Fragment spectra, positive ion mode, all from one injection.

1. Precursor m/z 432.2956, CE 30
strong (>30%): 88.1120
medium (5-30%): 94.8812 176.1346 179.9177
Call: Ion formula probably C22H42NO7+. This scan alone may not settle the call. The spectrum may be mixed. RT 1042 s.
Peak assignments: m/z 88.1120 C5H14N+

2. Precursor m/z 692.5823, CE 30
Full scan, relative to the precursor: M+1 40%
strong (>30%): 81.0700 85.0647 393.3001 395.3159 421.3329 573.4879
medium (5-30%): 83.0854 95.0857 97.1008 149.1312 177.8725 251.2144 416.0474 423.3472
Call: Composition C42H78NO6+; not identified further. Class: Glycerolipids. RT 1043 s.
Peak assignments: m/z 81.0700 C6H9+; m/z 83.0854 C6H11+; m/z 85.0647 C5H9O+; m/z 95.0857 C7H11+; m/z 97.1008 C7H13+; m/z 149.1312 C11H17+; m/z 393.3001 C24H41O4+; m/z 395.3159 C24H43O4+; m/z 423.3472 C26H47O4+; m/z 573.4879 C37H65O4+ (C5H13NO2 lost)

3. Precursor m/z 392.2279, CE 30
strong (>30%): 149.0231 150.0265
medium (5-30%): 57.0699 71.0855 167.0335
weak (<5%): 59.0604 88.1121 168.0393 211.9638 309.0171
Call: Ion formula probably C18H34NO8+. This ion alone may not settle the call. The spectrum may be mixed. RT 1044 s.
Peak assignments: m/z 57.0699 C4H9+; m/z 71.0855 C5H11+; m/z 149.0231 C8H5O3+; m/z 167.0335 C8H7O4+

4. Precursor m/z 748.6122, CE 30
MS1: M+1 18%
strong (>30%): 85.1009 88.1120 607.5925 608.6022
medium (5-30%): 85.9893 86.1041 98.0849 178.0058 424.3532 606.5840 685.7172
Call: A weak lead: PE O-37:1, C42H84NO7P, [M+H]+. What was isolated is the M+2 isotope of that ion. RT 1044 s.

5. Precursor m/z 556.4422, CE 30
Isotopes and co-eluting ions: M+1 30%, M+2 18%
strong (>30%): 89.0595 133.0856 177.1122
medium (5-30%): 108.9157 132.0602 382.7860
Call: [M+NH4]+ of C28H58O9; a weak lead is Octaethylene glycol monododecyl ether, CCCCCCCCCCCCOCCOCCOCCOCCOCCOCCOCCOCCO or something close to it. Class: Organooxygen compounds. RT 1044 s.
Peak assignments: m/z 89.0595 C4H9O2+; m/z 133.0856 C6H13O3+; m/z 177.1122 C8H17O4+
Structure candidates for C28H58O9 [M+NH4]+, most likely first: Octaethylene glycol monododecyl ether, CCCCCCCCCCCCOCCOCCOCCOCCOCCOCCOCCOCCO: 0.44; not listed: 0.56

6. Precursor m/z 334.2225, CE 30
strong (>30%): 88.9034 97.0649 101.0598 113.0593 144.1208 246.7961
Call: Composition C16H32NO6+; not identified further. This scan alone may not settle the call. The spectrum may be mixed. RT 1044 s.
Peak assignments: m/z 97.0649 C6H9O+; m/z 101.0598 C5H9O2+; m/z 113.0593 C6H9O2+

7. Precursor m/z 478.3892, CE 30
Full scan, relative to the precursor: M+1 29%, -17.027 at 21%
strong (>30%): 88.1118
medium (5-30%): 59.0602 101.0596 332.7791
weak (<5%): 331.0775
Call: Ion formula probably C29H52NO4+. Class: Steroids and steroid derivatives. RT 1045 s.
Peak assignments: m/z 88.1118 C5H14N+; m/z 101.0596 C5H9O2+

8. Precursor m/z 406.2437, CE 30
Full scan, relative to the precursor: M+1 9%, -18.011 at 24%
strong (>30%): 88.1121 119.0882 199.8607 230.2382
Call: Ion formula probably C19H36NO8+. This scan alone may not settle the call. Much of the strong signal is not assigned to this ion. RT 1045 s.

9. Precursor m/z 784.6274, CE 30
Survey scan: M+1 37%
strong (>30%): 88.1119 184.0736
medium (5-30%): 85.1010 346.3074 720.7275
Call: Small ions: 88.1119 C5H14N+, 85.1010 C6H13+. RT 1045 s.

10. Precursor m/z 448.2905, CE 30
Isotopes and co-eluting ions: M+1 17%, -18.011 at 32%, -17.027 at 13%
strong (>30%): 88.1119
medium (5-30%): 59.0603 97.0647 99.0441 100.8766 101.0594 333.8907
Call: Ion formula probably C22H42NO8+. RT 1045 s.
Peak assignments: m/z 88.1119 C5H14N+; m/z 97.0647 C6H9O+; m/z 99.0441 C5H7O2+; m/z 101.0594 C5H9O2+

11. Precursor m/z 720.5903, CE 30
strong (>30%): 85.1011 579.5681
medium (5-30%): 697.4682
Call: Composition C40H83NO7P+; not identified further. The spectrum may be mixed. RT 1045 s.

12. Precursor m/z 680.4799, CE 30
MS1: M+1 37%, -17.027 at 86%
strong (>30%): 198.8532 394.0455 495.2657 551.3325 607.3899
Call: Ion formula probably C42H67NO4P+. RT 1045 s.

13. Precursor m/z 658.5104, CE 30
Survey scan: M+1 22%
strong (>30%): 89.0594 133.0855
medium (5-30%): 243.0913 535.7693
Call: C33H72NO11+; most likely C33H68O11 as [M+NH4]+. No structure assigned. RT 1046 s.
Peak assignments: m/z 89.0594 C4H9O2+; m/z 133.0855 C6H13O3+
Structure candidates for C33H68O11 [M+NH4]+, most likely first: C13-Alcohol-10-ethoxylate, CCCCCCCCCCCCCOCCOCCOCCOCCOCCOCCOCCOCCOCCOCCO: 0.26; not listed: 0.74

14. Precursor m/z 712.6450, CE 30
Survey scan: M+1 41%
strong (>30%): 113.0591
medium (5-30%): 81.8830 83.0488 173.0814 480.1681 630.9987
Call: Ion formula probably C43H86NO6+. RT 1046 s.
Peak assignments: m/z 83.0488 C5H7O+; m/z 113.0591 C6H9O2+; m/z 173.0814 C8H13O4+

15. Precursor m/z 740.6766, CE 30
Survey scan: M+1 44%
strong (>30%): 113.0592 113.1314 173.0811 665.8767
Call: Ion formula probably C45H90NO6+. RT 1046 s.
Peak assignments: m/z 113.0592 C6H9O2+; m/z 113.1314 C8H17+; m/z 173.0811 C8H13O4+

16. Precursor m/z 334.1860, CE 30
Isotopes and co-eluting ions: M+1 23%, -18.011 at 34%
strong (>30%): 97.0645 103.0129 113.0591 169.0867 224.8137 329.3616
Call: Ion formula probably C15H28NO7+. This scan alone may not settle the call. RT 1047 s.

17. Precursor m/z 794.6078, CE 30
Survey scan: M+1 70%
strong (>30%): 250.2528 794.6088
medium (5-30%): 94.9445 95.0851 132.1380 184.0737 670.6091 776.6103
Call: Small ions: 132.1380 C7H18NO+, 95.0851 C7H11+. RT 1047 s.

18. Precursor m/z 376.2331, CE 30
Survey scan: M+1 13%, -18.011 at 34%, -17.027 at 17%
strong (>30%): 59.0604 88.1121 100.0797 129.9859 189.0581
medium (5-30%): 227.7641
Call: Ion formula probably C18H34NO7+. This scan alone may not settle the call. Much of the strong signal is not assigned to this ion. RT 1047 s.

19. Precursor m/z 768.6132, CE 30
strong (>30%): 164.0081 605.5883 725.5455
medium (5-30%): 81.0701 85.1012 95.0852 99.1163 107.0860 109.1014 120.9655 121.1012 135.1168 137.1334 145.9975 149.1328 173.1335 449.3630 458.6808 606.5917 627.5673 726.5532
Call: Small ions: 135.1168 C10H15+, 121.1012 C9H13+, 109.1014 C8H13+, 99.1163 C7H15+, 95.0852 C7H11+, 85.1012 C6H13+, 81.0701 C6H9+. The spectrum may be mixed. RT 1047 s.

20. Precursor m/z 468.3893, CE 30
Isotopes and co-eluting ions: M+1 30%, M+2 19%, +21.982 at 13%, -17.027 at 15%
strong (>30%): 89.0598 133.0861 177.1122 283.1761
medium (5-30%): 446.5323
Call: C24H54NO7+; most likely C24H50O7 as [M+NH4]+. No structure assigned. Class: Organooxygen compounds. RT 1047 s.
Structure candidates for C24H50O7 [M+NH4]+, most likely first: Hexaethylene glycol monododecyl ether, CCCCCCCCCCCCOCCOCCOCCOCCOCCOCCO: 0.14; CCCCCCCCCCC(C)OCCOCCOCCOCCOCCOCCO (in silico): 0.10; CC(C)CC(C)CC(CC(C)C)OCCOCCOCCOCCOCCOCCO: 0.05; not listed: 0.71

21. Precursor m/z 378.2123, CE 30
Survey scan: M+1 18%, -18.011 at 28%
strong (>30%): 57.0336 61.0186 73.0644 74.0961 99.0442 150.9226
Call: Ion formula probably C17H32NO8+. This scan alone may not settle the call. RT 1048 s.
Peak assignments: m/z 57.0336 C3H5O+; m/z 73.0644 C4H9O+; m/z 99.0442 C5H7O2+

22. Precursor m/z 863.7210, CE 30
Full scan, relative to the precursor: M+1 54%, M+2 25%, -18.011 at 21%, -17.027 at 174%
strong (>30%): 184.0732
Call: C48H100N2O8P+; most likely C48H96NO8P as [M+NH4]+. No structure assigned. RT 1048 s.
Peak assignments: m/z 184.0732 C5H15NO4P+

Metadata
Sample origin: Caenorhabditis elegans
Acquired on: Thermo Orbitrap ID-X Tribrid
Study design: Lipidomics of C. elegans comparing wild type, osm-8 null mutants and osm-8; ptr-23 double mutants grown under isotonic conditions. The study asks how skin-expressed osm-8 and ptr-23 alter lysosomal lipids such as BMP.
Method: positive mode lipidomics, C18
Time: day 1 adult
Medium: NGM plates with OP50, 51 mM NaCl
Genotype: wild type
Material: whole worms (day 1 adults)
Dataset: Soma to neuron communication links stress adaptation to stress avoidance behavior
